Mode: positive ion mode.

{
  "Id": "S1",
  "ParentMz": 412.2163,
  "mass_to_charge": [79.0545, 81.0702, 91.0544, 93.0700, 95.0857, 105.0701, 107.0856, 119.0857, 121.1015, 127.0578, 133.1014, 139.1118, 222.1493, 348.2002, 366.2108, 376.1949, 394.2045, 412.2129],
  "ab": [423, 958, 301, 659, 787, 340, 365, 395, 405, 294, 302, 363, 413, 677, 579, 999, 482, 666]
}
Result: Precursor loses 2 H2O to 376.1949, CH2O2 to 366.2108, CH2O2 + H2O to 348.2002. Tentative formulas, best first: C21H34NO5S+ (score 0.73, explains 100%). If C21H34NO5S+: fragments: 394.2045 C21H32NO4S+, 376.1949 C21H30NO3S+, 366.2108 C20H32NO3S+, 348.2002 C20H30NO2S+, 222.1493 C13H20NO2+, 139.1118 C9H15O+, 133.1014 C10H13+, 127.0578 C7H11S+, 121.1015 C9H13+, 119.0857 C9H11+, 107.0856 C8H11+, 105.0701 C8H9+, 95.0857 C7H11+, 93.0700 C7H9+, 91.0544 C7H7+, 81.0702 C6H9+, 79.0545 C6H7+. Elutes at 774 s.

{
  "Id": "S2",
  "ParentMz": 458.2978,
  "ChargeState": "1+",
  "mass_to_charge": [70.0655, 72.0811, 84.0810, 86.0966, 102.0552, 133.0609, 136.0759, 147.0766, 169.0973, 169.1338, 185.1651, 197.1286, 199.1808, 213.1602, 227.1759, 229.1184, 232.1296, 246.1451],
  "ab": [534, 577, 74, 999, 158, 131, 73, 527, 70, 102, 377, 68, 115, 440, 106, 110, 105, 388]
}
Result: Likely formula C21H39N5O6 ([M+H]+, ion C21H40N5O6+). This scan alone may not settle the call. Estimated probability 0.89. Elutes at 468 s.
Fragment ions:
  m/z 70.0655 C4H8N+
  m/z 72.0811 C4H10N+
  m/z 84.0810 C5H10N+
  m/z 86.0966 C5H12N+
  m/z 102.0552 C4H8NO2+
  m/z 133.0609 C4H9N2O3+
  m/z 136.0759 C8H10NO+
  m/z 147.0766 C5H11N2O3+
  m/z 169.0973 C8H13N2O2+
  m/z 169.1338 C9H17N2O+
  m/z 185.1651 C10H21N2O+
  m/z 197.1286 C10H17N2O2+
  m/z 199.1808 C11H23N2O+
  m/z 213.1602 C11H21N2O2+
  m/z 227.1759 C12H23N2O2+
  m/z 229.1184 C10H17N2O4+
  m/z 232.1296 C9H18N3O4+
  m/z 246.1451 C10H20N3O4+

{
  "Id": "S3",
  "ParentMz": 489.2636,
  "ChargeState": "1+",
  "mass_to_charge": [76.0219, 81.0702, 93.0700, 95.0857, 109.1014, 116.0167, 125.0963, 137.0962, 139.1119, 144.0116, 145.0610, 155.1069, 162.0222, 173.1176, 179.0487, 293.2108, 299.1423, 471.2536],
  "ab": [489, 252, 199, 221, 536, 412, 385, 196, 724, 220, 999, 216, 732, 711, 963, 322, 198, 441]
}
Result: Precursor loses H2O to 471.2536. Tentative formulas, best first: C23H41N2O7S+ (score 0.87, explains 100%). If right, neutral C23H40N2O7S, [M+H]+. If C23H41N2O7S+: assigned ions: 471.2536 C23H39N2O6S+, 299.1423 C14H23N2O3S+, 293.2108 C18H29O3+, 173.1176 C9H17O3+, 162.0222 C5H8NO3S+, 155.1069 C9H15O2+, 145.0610 C5H9N2O3+, 144.0116 C5H6NO2S+, 139.1119 C9H15O+, 137.0962 C9H13O+, 125.0963 C8H13O+, 116.0167 C4H6NOS+, 109.1014 C8H13+, 95.0857 C7H11+, 93.0700 C7H9+, 81.0702 C6H9+, 76.0219 C2H6NS+. Elutes at 538 s.

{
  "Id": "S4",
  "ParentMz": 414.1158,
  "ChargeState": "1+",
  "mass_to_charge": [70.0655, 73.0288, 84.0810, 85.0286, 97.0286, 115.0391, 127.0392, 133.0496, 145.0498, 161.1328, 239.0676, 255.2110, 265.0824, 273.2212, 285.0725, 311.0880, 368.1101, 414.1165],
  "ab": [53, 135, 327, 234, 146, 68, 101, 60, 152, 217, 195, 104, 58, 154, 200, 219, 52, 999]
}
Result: Precursor loses CH2O2 to 368.1101, C5H7NO3 to 285.0725. Tentative formulas, best first: C17H24N3O5S2+ (score 0.65, explains 90%); C16H20N3O10+ (score 0.21, explains 90%). If right, neutral C17H23N3O5S2, [M+H]+. If C17H24N3O5S2+: peaks explained: 368.1101 C16H22N3O3S2+, 311.0880 C14H19N2O2S2+, 285.0725 C12H17N2O2S2+, 161.1328 C12H17+, 145.0498 C6H9O4+, 133.0496 C5H9O4+, 127.0392 C6H7O3+, 115.0391 C5H7O3+, 97.0286 C5H5O2+, 85.0286 C4H5O2+, 84.0810 C5H10N+, 73.0288 C3H5O2+, 70.0655 C4H8N+. Elutes at 513 s.

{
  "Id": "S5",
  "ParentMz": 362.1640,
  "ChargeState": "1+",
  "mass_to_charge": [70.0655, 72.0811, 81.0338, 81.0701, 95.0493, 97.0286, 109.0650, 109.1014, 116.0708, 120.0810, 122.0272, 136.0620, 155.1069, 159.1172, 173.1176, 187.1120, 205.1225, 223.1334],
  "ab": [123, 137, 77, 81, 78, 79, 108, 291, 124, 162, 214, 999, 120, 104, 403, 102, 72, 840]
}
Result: Tentative composition C16H28NO6S+. Estimated probability 0.52. Elutes at 487 s.
Fragment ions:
  m/z 70.0655 C4H8N+
  m/z 72.0811 C4H10N+
  m/z 81.0338 C5H5O+
  m/z 81.0701 C6H9+
  m/z 95.0493 C6H7O+
  m/z 97.0286 C5H5O2+
  m/z 109.0650 C7H9O+
  m/z 109.1014 C8H13+
  m/z 116.0708 C5H10NO2+
  m/z 120.0810 C8H10N+
  m/z 122.0272 C3H8NO2S+
  m/z 155.1069 C9H15O2+
  m/z 159.1172 C12H15+
  m/z 173.1176 C9H17O3+
  m/z 187.1120 C13H15O+
  m/z 205.1225 C13H17O2+
  m/z 223.1334 C13H19O3+

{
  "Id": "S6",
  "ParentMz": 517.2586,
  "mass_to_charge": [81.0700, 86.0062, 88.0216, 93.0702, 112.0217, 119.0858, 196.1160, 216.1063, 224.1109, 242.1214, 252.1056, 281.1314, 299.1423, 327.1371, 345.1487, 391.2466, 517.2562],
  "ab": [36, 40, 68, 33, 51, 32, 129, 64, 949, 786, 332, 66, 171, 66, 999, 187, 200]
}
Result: Tentative formulas, best first: C24H41N2O8S+ (score 0.34, explains 94%). Elutes at 690 s.

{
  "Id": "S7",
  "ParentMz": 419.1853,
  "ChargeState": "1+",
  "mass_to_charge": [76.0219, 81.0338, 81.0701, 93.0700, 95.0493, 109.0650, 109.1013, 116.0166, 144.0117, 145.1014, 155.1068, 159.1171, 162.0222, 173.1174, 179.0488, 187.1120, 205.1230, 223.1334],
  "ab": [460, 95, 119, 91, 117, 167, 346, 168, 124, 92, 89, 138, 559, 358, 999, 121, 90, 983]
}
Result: Tentative formulas, best first: C18H31N2O7S+ (score 0.59, explains 100%). If right, neutral C18H30N2O7S, [M+H]+. If C18H31N2O7S+: main product ions: 223.1334 C13H19O3+, 205.1230 C13H17O2+, 187.1120 C13H15O+, 173.1174 C9H17O3+, 162.0222 C5H8NO3S+, 159.1171 C12H15+, 155.1068 C9H15O2+, 145.1014 C11H13+, 144.0117 C5H6NO2S+, 116.0166 C4H6NOS+, 109.1013 C8H13+, 109.0650 C7H9O+, 95.0493 C6H7O+, 93.0700 C7H9+, 81.0701 C6H9+, 81.0338 C5H5O+, 76.0219 C2H6NS+. Elutes at 482 s.

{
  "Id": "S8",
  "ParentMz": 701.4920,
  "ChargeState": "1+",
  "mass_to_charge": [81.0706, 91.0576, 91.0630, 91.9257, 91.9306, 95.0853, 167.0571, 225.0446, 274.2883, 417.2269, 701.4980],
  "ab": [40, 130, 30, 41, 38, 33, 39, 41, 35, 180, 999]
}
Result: By mass alone: 95.0853 C7H11+, 81.0706 C6H9+. Elutes at 887 s.

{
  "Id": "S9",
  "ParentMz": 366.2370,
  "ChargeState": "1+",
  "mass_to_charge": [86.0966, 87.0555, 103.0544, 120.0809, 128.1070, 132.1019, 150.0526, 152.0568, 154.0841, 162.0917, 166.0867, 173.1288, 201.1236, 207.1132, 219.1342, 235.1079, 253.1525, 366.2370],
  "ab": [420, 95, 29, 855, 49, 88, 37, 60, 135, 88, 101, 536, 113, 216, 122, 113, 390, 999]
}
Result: Likely formula C17H33N3O4 ([M+Na]+, ion C17H33N3NaO4+). Estimated probability 0.75. Elutes at 492 s.
Fragment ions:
  m/z 86.0966 C5H12N+
  m/z 87.0555 C3H7N2O+
  m/z 120.0809 C8H10N+
  m/z 128.1070 C7H14NO+
  m/z 132.1019 C6H14NO2+
  m/z 150.0526 C6H9NNaO2+
  m/z 154.0841 C6H13NNaO2+
  m/z 162.0917 C10H12NO+
  m/z 166.0867 C9H12NO2+
  m/z 173.1288 C8H17N2O2+
  m/z 201.1236 C9H17N2O3+
  m/z 219.1342 C9H19N2O4+
  m/z 253.1525 C11H22N2NaO3+
  m/z 366.2370 precursor

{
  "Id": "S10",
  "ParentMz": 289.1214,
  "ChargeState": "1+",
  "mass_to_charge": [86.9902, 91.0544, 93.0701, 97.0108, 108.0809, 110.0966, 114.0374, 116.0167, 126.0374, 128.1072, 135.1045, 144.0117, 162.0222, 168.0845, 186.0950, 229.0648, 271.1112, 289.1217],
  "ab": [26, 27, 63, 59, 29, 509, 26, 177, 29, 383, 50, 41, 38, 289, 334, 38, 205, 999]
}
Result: Tentative composition C12H21N2O4S+. Estimated probability 0.55. Elutes at 571 s.
Ranked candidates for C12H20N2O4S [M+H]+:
  CC(CCNC(=O)CN1CSCC1=O)CCC(=O)O 10%
  Soterenol, CC(C)NCC(O)c1ccc(O)c(NS(C)(=O)=O)c1 6%
  O=C(O)CCCCCCNC(=O)CN1CSCC1=O 5%
  something else 79%
Fragment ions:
  m/z 86.9902 C3H3OS+
  m/z 91.0544 C7H7+
  m/z 93.0701 C7H9+
  m/z 97.0108 C5H5S+
  m/z 108.0809 C7H10N+
  m/z 110.0966 C7H12N+
  m/z 114.0374 C5H8NS+
  m/z 116.0167 C4H6NOS+
  m/z 126.0374 C6H8NS+
  m/z 128.1072 C7H14NO+
  m/z 144.0117 C5H6NO2S+
  m/z 162.0222 C5H8NO3S+
  m/z 168.0845 C9H14NS+
  m/z 186.0950 C9H16NOS+
  m/z 229.0648 C9H13N2O3S+
  m/z 271.1112 C12H19N2O3S+
  m/z 289.1217 precursor

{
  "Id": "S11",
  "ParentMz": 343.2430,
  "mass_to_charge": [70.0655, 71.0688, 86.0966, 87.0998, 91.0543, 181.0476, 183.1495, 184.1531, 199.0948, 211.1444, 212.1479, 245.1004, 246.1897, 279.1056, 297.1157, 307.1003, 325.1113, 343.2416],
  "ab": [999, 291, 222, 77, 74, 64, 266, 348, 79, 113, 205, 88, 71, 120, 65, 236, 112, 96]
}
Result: By mass alone: 91.0543 C7H7+, 86.0966 C5H12N+, 70.0655 C4H8N+. Often a marker: 86.0966 (leucine or isoleucine immonium), 70.0655 (proline immonium); isomers are possible. Elutes at 488 s.

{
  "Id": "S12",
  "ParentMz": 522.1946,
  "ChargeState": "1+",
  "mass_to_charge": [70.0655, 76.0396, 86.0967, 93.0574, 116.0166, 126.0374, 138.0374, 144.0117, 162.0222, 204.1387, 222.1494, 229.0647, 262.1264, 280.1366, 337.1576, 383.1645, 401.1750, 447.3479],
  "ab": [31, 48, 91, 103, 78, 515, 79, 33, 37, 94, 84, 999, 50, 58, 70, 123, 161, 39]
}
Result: By mass alone: 86.0967 C5H12N+. Tentative formulas, best first: C29H32NO6S+ (score 0.30, explains 90%). Elutes at 514 s.

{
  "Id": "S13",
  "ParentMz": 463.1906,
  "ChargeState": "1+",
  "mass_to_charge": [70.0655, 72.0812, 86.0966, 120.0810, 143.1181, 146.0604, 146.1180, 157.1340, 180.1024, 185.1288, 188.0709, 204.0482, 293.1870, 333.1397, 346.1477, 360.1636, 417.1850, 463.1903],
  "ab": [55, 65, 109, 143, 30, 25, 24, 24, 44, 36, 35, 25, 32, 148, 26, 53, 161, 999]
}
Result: Likely formula C23H30N2O6S ([M+H]+, ion C23H31N2O6S+). Estimated probability 0.80. Elutes at 521 s.
Ranked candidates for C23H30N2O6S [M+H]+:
  COc1ccc(S(=O)(=O)N(CC(=O)NC2CCCCC2O)c2ccc(C)cc2)cc1OC 22%
  something else 78%
Fragment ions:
  m/z 70.0655 C4H8N+
  m/z 72.0812 C4H10N+
  m/z 86.0966 C5H12N+
  m/z 120.0810 C8H10N+
  m/z 143.1181 C7H15N2O+
  m/z 146.0604 C9H8NO+
  m/z 146.1180 C7H16NO2+
  m/z 157.1340 C8H17N2O+
  m/z 180.1024 C10H14NO2+
  m/z 185.1288 C9H17N2O2+
  m/z 188.0709 C11H10NO2+
  m/z 204.0482 C11H10NOS+
  m/z 293.1870 C16H25N2O3+
  m/z 333.1397 C18H23NO3S+•
  m/z 346.1477 C19H24NO3S+
  m/z 360.1636 C20H26NO3S+
  m/z 417.1850 C22H29N2O4S+
  m/z 463.1903 precursor

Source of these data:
Source: Solanum lycopersicum
MS platform: Q Exactive
Preparation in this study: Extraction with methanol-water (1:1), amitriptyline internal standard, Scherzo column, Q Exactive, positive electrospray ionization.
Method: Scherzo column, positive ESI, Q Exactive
Extract: methanol-water (1:1)
Material: Placenta
Title: Tomato Endophyte Positive Mode
